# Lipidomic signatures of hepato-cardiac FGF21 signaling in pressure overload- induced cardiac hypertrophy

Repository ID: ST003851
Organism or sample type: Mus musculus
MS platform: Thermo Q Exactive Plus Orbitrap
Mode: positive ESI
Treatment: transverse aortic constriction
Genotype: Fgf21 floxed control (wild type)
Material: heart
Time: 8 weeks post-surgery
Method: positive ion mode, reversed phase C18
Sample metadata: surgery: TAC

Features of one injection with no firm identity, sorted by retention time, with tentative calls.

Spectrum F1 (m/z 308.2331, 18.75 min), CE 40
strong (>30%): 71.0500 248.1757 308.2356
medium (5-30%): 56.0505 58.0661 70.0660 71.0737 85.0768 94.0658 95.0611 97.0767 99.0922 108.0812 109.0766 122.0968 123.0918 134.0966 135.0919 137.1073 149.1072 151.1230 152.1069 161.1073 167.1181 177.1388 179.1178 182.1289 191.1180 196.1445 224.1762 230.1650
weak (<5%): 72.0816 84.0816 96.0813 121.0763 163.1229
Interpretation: Fragments with one fitting formula: 123.0918 C7H11N2+, 121.0763 C7H9N2+, 109.0766 C6H9N2+, 108.0812 C7H10N+, 99.0922 C5H11N2+, 97.0767 C5H9N2+, 96.0813 C6H10N+, 95.0611 C5H7N2+, 94.0658 C6H8N+, 85.0768 C4H9N2+, 84.0816 C5H10N+, 72.0816 C4H10N+, 71.0500 C4H7O+, 70.0660 C4H8N+, 58.0661 C3H8N+, 56.0505 C3H6N+. No confident formula. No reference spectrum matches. The spectrum may be mixed.

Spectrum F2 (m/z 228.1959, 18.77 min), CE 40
strong (>30%): 58.0661 [C3H8N+] 74.0609 [C3H8NO+] 112.0761 [C6H10NO+] 168.1120 168.1375 228.1958 [C13H26NO2+ precursor]
medium (5-30%): 56.0504 [C3H6N+] 59.0502 [C3H7O+] 59.0613 70.0660 [C4H8N+] 71.0500 [C4H7O+] 72.0816 [C4H10N+] 83.0499 [C5H7O+] 84.0815 [C5H10N+] 85.0767 98.0606 [C5H8NO+] 98.0970 [C6H12N+] 99.0811 [C6H11O+] 99.0920 110.0971 [C7H12N+] 111.0808 [C7H11O+] 113.0715 124.0760 [C7H10NO+] 125.0713 125.0964 [C8H13O+] 126.0915 [C7H12NO+] 127.0868 128.1072 [C7H14NO+] 154.1224 155.1179 165.1384 167.1176 198.1603 199.1442 212.1184 213.1259
Interpretation: Tentative composition C13H26NO2+. (p = 0.58) The spectrum may be mixed.

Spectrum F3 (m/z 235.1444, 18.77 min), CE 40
strong (>30%): 70.0660 [C4H8N+] 94.0658 [C6H8N+] 108.0813 [C7H10N+] 122.0968 123.0920 [C7H11N2+] 134.0966 135.0919 149.1073 [C9H13N2+ loss of C4H6O2] 151.1230 [C9H15N2+ loss of C4H4O2] 163.1229 [C10H15N2+ loss of C3H4O2] 164.1187 175.1237 [C11H15N2+ loss of C2H4O2] 178.1343 189.1388 [C12H17N2+ loss of CH2O2] 206.1655 235.1450 [C13H19N2O2+ precursor]
medium (5-30%): 56.0504 [C3H6N+] 58.0661 [C3H8N+] 72.0816 [C4H10N+] 84.0815 [C5H10N+] 85.0768 [C4H9N2+] 110.0970 [C7H12N+] 120.0812 121.0764 [C7H9N2+] 122.0605 [C7H8NO+] 132.0811 [C9H10N+] 136.0759 [C8H10NO+ loss of C5H9NO] 147.0913 148.1119 151.0862 160.1098 178.1221 192.1523 193.0972 193.1331 217.1333
Interpretation: Tentative composition C13H19N2O2+. The call may need more than this one scan. (p = 0.70) The spectrum may be mixed.

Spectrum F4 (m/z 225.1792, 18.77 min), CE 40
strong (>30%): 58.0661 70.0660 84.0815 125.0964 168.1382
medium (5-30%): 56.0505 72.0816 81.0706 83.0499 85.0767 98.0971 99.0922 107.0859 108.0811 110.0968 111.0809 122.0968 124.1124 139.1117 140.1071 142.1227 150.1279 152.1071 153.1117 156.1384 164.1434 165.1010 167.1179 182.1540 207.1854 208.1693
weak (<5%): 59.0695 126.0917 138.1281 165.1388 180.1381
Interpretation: No confident formula. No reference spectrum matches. The spectrum may be mixed.

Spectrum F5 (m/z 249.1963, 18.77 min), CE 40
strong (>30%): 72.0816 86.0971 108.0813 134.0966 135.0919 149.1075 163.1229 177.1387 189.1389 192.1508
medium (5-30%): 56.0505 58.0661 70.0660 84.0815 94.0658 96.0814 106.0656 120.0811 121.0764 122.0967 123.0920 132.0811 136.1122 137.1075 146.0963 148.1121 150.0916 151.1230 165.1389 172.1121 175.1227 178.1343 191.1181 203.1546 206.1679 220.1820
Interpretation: Fragments with one fitting formula: 165.1389 C10H17N2+, 149.1075 C9H13N2+, 137.1075 C8H13N2+, 136.1122 C9H14N+, 132.0811 C9H10N+, 123.0920 C7H11N2+, 121.0764 C7H9N2+, 108.0813 C7H10N+, 106.0656 C7H8N+, 96.0814 C6H10N+, 94.0658 C6H8N+, 86.0971 C5H12N+, 84.0815 C5H10N+, 72.0816 C4H10N+, 70.0660 C4H8N+, 58.0661 C3H8N+, 56.0505 C3H6N+. No confident formula. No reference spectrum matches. The spectrum may be mixed.

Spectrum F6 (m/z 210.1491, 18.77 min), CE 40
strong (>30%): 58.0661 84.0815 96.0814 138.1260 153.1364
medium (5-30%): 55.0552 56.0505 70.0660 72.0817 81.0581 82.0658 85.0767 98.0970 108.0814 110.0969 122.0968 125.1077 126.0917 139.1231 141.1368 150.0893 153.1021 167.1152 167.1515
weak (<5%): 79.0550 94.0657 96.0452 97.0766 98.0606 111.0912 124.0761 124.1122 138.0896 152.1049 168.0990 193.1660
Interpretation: Tentative composition C12H20NO2+. The call may need more than this one scan. The spectrum may be mixed.

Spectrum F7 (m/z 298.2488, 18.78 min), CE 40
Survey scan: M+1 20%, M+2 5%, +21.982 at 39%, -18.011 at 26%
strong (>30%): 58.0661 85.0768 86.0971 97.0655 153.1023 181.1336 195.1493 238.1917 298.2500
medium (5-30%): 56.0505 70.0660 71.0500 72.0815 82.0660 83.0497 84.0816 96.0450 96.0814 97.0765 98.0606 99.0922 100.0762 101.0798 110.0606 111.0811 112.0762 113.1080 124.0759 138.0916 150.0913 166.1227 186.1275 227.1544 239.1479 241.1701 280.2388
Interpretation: Losses from the precursor: H2O to 280.2388. Fragments with one fitting formula: 113.1080 C6H13N2+, 112.0762 C6H10NO+, 111.0811 C7H11O+, 110.0606 C6H8NO+, 100.0762 C5H10NO+, 99.0922 C5H11N2+, 98.0606 C5H8NO+, 97.0765 C5H9N2+, 97.0655 C6H9O+, 96.0814 C6H10N+, 96.0450 C5H6NO+, 86.0971 C5H12N+, 85.0768 C4H9N2+, 84.0816 C5H10N+, 83.0497 C5H7O+, 82.0660 C5H8N+, 72.0815 C4H10N+, 71.0500 C4H7O+, 70.0660 C4H8N+, 58.0661 C3H8N+. No confident formula. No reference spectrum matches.

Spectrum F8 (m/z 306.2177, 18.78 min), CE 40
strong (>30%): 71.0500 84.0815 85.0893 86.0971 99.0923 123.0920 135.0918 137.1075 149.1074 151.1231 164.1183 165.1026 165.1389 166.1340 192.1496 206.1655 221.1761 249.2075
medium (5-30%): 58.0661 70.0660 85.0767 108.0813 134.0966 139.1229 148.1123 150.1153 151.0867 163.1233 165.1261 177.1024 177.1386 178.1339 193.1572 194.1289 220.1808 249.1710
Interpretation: Fragments with one fitting formula: 165.1389 C10H17N2+, 163.1233 C10H15N2+, 151.1231 C9H15N2+, 149.1074 C9H13N2+, 148.1123 C10H14N+, 137.1075 C8H13N2+, 123.0920 C7H11N2+, 108.0813 C7H10N+, 99.0923 C5H11N2+, 86.0971 C5H12N+, 85.0767 C4H9N2+, 84.0815 C5H10N+, 71.0500 C4H7O+, 70.0660 C4H8N+, 58.0661 C3H8N+. No confident formula. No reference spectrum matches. The spectrum may be mixed.
